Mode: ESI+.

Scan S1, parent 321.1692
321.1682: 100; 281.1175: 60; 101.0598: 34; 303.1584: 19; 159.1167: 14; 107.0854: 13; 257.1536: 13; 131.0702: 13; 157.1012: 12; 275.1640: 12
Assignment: C18H25O5+; most likely C18H24O5 as [M+H]+. No structure assigned. This scan alone may not settle the call. Retention time: 455 s.
Possible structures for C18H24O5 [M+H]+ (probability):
  0.11 a Zearalenol, CC1CCCC(O)CCCC=Cc2cc(O)cc(O)c2C(=O)O1
  0.89 something else
Assigned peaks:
  321.1682 precursor
  303.1584 C18H23O4+
  275.1640 C17H23O3+
  257.1536 C17H21O2+
  159.1167 C12H15+
  157.1012 C12H13+
  131.0702 C6H11O3+
  107.0854 C8H11+
  101.0598 C5H9O2+

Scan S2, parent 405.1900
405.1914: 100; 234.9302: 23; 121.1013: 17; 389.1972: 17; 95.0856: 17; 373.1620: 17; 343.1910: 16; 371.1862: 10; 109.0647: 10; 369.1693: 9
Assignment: Best ion formula, uncertain: C22H29O7+. Retention time: 448 s.
Assigned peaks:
  405.1914 precursor
  369.1693 C22H25O5+
  343.1910 C21H27O4+
  121.1013 C9H13+
  109.0647 C7H9O+
  95.0856 C7H11+

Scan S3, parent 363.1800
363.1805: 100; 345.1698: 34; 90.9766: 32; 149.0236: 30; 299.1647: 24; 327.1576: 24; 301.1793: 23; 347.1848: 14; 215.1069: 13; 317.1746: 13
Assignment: C20H27O6+; most likely C20H26O6 as [M+H]+. No structure assigned. Retention time: 463 s.
Assigned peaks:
  363.1805 precursor
  345.1698 C20H25O5+
  327.1576 C20H23O4+
  317.1746 C19H25O4+
  301.1793 C19H25O3+
  299.1647 C19H23O3+
  215.1069 C14H15O2+
  149.0236 C8H5O3+

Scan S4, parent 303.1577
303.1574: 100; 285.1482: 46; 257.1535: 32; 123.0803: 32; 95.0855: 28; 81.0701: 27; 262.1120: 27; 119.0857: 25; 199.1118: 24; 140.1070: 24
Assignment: Best ion formula, uncertain: C18H23O4+. Retention time: 456 s.
Assigned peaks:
  303.1574 precursor
  285.1482 C18H21O3+
  257.1535 C17H21O2+
  199.1118 C14H15O+
  123.0803 C8H11O+
  119.0857 C9H11+
  95.0855 C7H11+
  81.0701 C6H9+

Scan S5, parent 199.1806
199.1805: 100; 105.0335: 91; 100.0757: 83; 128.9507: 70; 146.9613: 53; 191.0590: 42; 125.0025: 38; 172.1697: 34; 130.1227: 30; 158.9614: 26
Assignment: C11H23N2O+; most likely C11H22N2O as [M+H]+. No structure assigned. Some main peaks are unassigned, so the spectrum may be mixed. Retention time: 451 s.

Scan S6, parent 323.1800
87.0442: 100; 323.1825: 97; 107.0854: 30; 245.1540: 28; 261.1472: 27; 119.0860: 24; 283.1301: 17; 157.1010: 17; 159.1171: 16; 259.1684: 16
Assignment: Best ion formula, uncertain: C16H28NaO5+. This ion alone may not settle the call. Retention time: 462 s.
Assigned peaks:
  323.1825 precursor
  259.1684 C15H24NaO2+
  245.1540 C16H21O2+
  159.1171 C12H15+
  157.1010 C12H13+
  119.0860 C9H11+
  107.0854 C8H11+
  87.0442 C4H7O2+

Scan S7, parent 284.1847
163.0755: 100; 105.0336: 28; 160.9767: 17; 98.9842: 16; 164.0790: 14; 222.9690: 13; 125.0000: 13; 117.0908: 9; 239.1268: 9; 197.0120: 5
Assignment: C15H26NO4+; most likely C15H22O4 as [M+NH4]+. No structure assigned. Some main peaks are unassigned, so the spectrum may be mixed. Retention time: 448 s.

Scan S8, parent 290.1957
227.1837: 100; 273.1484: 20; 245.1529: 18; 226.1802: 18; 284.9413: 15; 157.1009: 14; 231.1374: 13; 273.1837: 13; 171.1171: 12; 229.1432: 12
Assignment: Best ion formula, uncertain: C14H28NO5+. This scan alone may not settle the call. Retention time: 445 s.

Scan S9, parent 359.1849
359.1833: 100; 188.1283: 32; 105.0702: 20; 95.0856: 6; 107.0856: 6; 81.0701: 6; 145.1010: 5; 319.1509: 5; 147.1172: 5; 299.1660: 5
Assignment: Ion formula C21H27O5+; adduct and structure open. Retention time: 475 s.
Possible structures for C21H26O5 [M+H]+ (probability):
  0.06 CC1CC2(C)C(CC3OC34C(=O)C(C(C)C)CC3OC324)C2=C1C(=O)OC2
  0.06 CC(C)C12OC1C1OC13C1(C)CCC4=C(COC4=O)C1CC1OC13C2C
  0.03 CC(C)C12OC1C1CC13C1(C)CCC4=C(COC4=O)C1CC1OC13C2O
  0.85 something else
Assigned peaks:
  359.1833 precursor
  299.1660 C19H23O3+
  147.1172 C11H15+
  145.1010 C11H13+
  107.0856 C8H11+
  105.0702 C8H9+
  95.0856 C7H11+
  81.0701 C6H9+

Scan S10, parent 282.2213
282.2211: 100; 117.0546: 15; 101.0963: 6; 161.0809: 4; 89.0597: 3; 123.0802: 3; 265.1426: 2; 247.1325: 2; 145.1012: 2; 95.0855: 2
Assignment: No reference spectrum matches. No formula scored well. Low-mass fragments fit 145.1012 C11H13+, 95.0855 C7H11+. Retention time: 458 s.

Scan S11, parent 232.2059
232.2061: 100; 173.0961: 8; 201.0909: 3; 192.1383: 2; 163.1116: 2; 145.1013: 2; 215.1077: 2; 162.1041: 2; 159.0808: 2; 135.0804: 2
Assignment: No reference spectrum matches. No formula scored well. Low-mass fragments fit 145.1013 C11H13+. Retention time: 475 s.

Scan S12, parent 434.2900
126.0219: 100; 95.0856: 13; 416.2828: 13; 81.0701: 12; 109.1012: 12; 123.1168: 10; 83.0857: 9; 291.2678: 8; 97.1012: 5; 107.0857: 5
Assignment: A weak lead: FA 20:1;O amide of taurine, C22H43NO5S, [M+H]+. Retention time: 470 s.
Assigned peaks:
  416.2828 C22H42NO4S+
  291.2678 C20H35O+
  126.0219 C2H8NO3S+
  123.1168 C9H15+
  109.1012 C8H13+
  107.0857 C8H11+
  97.1012 C7H13+
  95.0856 C7H11+
  83.0857 C6H11+
  81.0701 C6H9+

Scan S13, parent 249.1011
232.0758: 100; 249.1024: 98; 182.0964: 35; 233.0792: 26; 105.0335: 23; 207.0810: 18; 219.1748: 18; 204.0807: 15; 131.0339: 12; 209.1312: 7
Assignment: [M+H]+ of C16H12N2O; a weak lead is 2-cyano-3,3-diphenylprop-2-enamide, N#CC(C(N)=O)=C(c1ccccc1)c1ccccc1 or something close to it. Retention time: 462 s.
Possible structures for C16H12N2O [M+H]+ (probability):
  0.35 2-cyano-3,3-diphenylprop-2-enamide, N#CC(C(N)=O)=C(c1ccccc1)c1ccccc1
  0.65 something else
Assigned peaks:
  249.1024 precursor
  232.0758 C16H10NO+
  207.0810 C15H11O+
  204.0807 C15H10N+
  182.0964 C13H12N+
  105.0335 C7H5O+

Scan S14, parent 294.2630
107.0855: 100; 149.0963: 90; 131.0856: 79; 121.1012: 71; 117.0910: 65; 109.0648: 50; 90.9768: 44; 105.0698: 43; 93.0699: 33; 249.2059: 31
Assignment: Ion formula C15H36NO4+; adduct and structure open. This scan alone may not settle the call. Retention time: 468 s.

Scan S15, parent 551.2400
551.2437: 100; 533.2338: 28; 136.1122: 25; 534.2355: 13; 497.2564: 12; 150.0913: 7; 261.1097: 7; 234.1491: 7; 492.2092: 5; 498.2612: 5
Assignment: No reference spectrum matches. No formula scored well. Low-mass fragments fit 136.1122 C9H14N+. Retention time: 451 s.

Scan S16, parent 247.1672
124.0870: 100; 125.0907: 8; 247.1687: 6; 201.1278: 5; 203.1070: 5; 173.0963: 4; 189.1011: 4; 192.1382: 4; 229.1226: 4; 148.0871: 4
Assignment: Best ion formula, uncertain: C12H19N6+. This scan alone may not settle the call. Retention time: 444 s.
Assigned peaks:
  247.1687 precursor
  124.0870 C6H10N3+

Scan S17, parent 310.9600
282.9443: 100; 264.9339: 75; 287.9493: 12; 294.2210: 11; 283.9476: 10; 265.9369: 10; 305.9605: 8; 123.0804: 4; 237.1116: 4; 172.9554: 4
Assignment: Likely inorganic or metal-containing ion. Retention time: 446 s.

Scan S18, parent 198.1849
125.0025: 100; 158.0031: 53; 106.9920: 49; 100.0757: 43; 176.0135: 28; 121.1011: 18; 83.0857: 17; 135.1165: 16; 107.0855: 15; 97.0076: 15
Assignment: Best ion formula, uncertain: C12H24NO+. Some main peaks are unassigned, so the spectrum may be mixed. Retention time: 443 s.

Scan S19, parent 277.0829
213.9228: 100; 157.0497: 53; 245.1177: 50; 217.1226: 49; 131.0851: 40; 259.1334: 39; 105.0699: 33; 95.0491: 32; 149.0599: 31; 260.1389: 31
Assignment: C13H18KO4+; most likely C13H18O4 as [M+K]+. No structure assigned. Likely class: Benzene and substituted derivatives. This ion alone may not settle the call. Retention time: 454 s.
Assigned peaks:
  157.0497 C7H9O4+
  149.0599 C9H9O2+
  131.0851 C10H11+
  105.0699 C8H9+
  95.0491 C6H7O+

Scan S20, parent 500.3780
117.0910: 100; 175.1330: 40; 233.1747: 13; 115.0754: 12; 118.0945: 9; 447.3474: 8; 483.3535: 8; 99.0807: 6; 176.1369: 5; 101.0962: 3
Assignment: Likely PPG (8), CC(O)COC(C)COC(C)COC(C)COC(C)COC(C)COC(C)COC(C)CO (C24H50O9, [M+NH4]+). Likely class: Organooxygen compounds. Retention time: 462 s.
Possible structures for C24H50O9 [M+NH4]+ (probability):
  0.76 PPG (8), CC(O)COC(C)COC(C)COC(C)COC(C)COC(C)COC(C)COC(C)CO
  0.05 OCCCOCCCOCCCOCCCOCCCOCCCOCCCOCCCO
  0.04 CC(O)COC(C)COC(C)COC(C)COCC(C)OCC(C)OCC(C)OCC(C)O
  0.15 something else
Assigned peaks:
  483.3535 C24H51O9+
  233.1747 C12H25O4+
  175.1330 C9H19O3+
  117.0910 C6H13O2+
  115.0754 C6H11O2+
  99.0807 C6H11O+

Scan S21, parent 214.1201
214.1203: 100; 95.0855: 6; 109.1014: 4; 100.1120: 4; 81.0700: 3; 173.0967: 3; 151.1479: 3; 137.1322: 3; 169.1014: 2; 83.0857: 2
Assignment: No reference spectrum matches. No formula scored well. Low-mass fragments fit 137.1322 C10H17+, 109.1014 C8H13+, 100.1120 C6H14N+, 95.0855 C7H11+, 83.0857 C6H11+, 81.0700 C6H9+. Retention time: 465 s.

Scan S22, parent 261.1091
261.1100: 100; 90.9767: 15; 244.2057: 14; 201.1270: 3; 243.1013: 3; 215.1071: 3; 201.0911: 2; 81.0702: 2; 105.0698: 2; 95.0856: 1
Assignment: Best ion formula, uncertain: C13H18NaO4+. This ion alone may not settle the call. Retention time: 457 s.

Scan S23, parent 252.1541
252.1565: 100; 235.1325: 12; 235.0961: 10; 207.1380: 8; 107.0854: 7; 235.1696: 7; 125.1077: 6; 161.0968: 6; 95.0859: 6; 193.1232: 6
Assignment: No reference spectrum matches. No formula scored well. Low-mass fragments fit 125.1077 C7H13N2+, 107.0854 C8H11+, 95.0859 C7H11+. Retention time: 449 s.

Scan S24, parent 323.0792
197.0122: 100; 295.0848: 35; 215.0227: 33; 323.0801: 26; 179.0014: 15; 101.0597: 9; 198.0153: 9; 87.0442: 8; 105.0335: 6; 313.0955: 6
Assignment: Likely metal adduct ion. Retention time: 453 s.

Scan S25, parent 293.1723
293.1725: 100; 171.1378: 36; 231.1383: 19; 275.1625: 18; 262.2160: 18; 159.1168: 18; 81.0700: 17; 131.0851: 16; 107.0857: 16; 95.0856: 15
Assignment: Best ion formula, uncertain: C15H26NaO4+. Retention time: 460 s.
Assigned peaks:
  293.1725 precursor
  275.1625 C15H24NaO3+
  171.1378 C10H19O2+
  159.1168 C12H15+
  131.0851 C10H11+
  107.0857 C8H11+
  95.0856 C7H11+
  81.0700 C6H9+

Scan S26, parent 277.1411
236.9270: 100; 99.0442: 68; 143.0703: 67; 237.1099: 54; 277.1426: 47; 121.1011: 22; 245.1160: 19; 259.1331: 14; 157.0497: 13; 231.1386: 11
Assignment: Best ion formula, uncertain: C16H21O4+. This scan alone may not settle the call. Retention time: 448 s.
Assigned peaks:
  277.1426 precursor
  259.1331 C16H19O3+
  245.1160 C15H17O3+
  231.1386 C15H19O2+
  157.0497 C7H9O4+
  143.0703 C7H11O3+
  121.1011 C9H13+
  99.0442 C5H7O2+

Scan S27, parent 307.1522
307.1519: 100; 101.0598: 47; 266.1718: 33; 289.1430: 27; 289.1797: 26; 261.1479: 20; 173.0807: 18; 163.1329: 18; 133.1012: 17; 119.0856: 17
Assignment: Best ion formula, uncertain: C17H23O5+. Retention time: 447 s.
Assigned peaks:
  307.1519 precursor
  289.1430 C17H21O4+
  261.1479 C16H21O3+
  173.0807 C8H13O4+
  133.1012 C10H13+
  119.0856 C9H11+
  101.0598 C5H9O2+

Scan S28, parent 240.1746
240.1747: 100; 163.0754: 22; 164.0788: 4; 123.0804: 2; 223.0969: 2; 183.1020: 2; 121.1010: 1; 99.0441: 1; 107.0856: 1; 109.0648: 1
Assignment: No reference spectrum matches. No formula scored well. Low-mass fragments fit 121.1010 C9H13+, 107.0856 C8H11+. Retention time: 458 s.

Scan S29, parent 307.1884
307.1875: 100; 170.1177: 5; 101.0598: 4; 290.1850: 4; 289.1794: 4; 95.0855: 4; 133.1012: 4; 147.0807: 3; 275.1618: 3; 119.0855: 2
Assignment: C16H28NaO4+; most likely C16H28O4 as [M+Na]+. No structure assigned. Retention time: 473 s.
Assigned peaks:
  307.1875 precursor
  289.1794 C16H26NaO3+
  275.1618 C15H24NaO3+
  147.0807 C10H11O+
  133.1012 C10H13+
  119.0855 C9H11+
  101.0598 C5H9O2+
  95.0855 C7H11+

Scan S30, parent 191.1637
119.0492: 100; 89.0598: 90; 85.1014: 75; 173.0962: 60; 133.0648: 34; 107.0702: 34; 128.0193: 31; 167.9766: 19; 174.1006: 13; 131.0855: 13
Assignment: C10H23O3+; most likely C10H22O3 as [M+H]+. No structure assigned. Some main peaks are unassigned, so the spectrum may be mixed. Retention time: 447 s.

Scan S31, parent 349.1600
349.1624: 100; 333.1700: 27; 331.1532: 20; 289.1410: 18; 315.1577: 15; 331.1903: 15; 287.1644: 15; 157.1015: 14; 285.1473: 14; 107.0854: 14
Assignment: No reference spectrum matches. No formula scored well. Precursor loses C2H4O2 to 289.1410. Low-mass fragments fit 157.1015 C12H13+, 107.0854 C8H11+. Retention time: 448 s.

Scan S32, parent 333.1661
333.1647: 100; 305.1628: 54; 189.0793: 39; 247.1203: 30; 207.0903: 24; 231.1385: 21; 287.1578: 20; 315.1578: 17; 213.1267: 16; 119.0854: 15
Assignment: Likely metal adduct ion. Retention time: 474 s.

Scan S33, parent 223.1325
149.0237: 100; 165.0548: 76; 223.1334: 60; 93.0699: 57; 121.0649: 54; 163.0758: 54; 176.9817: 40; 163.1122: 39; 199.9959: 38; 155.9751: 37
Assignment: C13H19O3+; most likely C13H18O3 as [M+H]+. No structure assigned. Retention time: 459 s.
Assigned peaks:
  223.1334 precursor
  165.0548 C9H9O3+
  163.1122 C11H15O+
  163.0758 C10H11O2+
  121.0649 C8H9O+
  93.0699 C7H9+

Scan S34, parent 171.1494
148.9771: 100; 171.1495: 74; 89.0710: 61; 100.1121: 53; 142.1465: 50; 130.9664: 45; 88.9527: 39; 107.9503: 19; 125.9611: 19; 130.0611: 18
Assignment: C9H19N2O+; most likely C9H18N2O as [M+H]+. No structure assigned. Retention time: 460 s.

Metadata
Source given for the study: environmental samples
Acquired on: Q Exactive
Preparation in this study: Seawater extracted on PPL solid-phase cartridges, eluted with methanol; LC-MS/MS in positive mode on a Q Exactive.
Extract: PPL solid-phase extraction
Method: positive mode
Material: seawater dissolved organic matter
Dataset: Marine DOM Hawaii K-Bay Survey
